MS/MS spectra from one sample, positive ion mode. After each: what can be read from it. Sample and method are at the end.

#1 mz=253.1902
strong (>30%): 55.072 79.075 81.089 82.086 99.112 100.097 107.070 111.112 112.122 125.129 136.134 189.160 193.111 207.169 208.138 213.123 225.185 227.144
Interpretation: No formula scored well. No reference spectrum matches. tR 65 s.

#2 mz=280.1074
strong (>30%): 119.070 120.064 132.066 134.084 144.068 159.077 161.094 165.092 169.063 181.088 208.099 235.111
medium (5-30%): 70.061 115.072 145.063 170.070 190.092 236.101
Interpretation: Small ions: 119.070 C5H11O3+. No formula scored well. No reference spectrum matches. tR 78 s.

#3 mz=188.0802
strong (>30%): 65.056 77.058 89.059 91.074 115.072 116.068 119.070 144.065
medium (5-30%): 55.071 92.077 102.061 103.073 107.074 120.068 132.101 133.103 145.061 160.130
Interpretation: Small ions: 119.070 C5H11O3+. No formula scored well. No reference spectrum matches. tR 63 s.

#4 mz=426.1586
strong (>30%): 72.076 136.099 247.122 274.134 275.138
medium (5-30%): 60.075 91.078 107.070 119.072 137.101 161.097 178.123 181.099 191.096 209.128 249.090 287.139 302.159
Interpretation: Small ions: 107.070 C4H11O3+. No formula scored well. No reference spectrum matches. tR 79 s.

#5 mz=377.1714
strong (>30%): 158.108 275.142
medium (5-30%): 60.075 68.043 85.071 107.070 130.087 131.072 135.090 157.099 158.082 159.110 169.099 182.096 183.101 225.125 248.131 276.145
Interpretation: Small ions: 130.087 C6H12NO2+, 107.070 C4H11O3+. No formula scored well. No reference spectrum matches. tR 72 s.

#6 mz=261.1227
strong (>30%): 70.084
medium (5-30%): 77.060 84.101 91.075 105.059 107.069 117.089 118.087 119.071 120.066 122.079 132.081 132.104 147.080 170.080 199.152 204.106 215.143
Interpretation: Small ions: 132.081 C9H10N+, 118.087 C5H12NO2+, 107.069 C4H11O3+, 91.075 C4H11O2+, 77.060 C3H9O2+. No formula scored well. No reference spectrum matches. tR 63 s.

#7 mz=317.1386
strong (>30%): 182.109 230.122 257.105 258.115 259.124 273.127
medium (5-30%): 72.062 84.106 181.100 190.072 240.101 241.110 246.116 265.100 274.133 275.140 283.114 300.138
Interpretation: Candidate ion formulas, none certain: C19H17N4O+ (73% of fragment height). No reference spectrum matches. tR 75 s.

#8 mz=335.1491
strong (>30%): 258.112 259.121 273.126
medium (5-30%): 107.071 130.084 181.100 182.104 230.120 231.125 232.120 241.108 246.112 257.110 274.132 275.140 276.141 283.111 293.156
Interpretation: No formula scored well. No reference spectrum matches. tR 76 s.

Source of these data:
Organism listed for the study: Marine sponges, algae and tunicates
Study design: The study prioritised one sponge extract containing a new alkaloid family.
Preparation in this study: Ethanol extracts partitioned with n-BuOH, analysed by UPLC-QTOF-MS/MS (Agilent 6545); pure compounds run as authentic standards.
Method: UPLC-QTOF MS/MS, Agilent 6545
Material: marine sponge n-BuOH extract
Extract: n-BuOH partition of EtOH extract
Dataset: Marine Specimens Lab
Accession: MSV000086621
